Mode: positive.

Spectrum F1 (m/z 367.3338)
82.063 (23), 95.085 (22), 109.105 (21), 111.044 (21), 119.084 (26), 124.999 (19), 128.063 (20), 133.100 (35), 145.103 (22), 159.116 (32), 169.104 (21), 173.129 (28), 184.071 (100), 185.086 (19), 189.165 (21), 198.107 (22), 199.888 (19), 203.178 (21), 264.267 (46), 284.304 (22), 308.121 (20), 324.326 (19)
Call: Precursor loses HNCO to 324.326. By mass alone: 159.116 C12H15+. RT 9.3 min.

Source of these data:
Study organism: Homo sapiens
MS platform: maXis
Preparation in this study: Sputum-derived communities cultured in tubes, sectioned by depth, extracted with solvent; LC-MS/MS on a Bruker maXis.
Sample: material: sputum culture section
Title: 3D WinCF Tubes
Keywords: cystic fibrosis
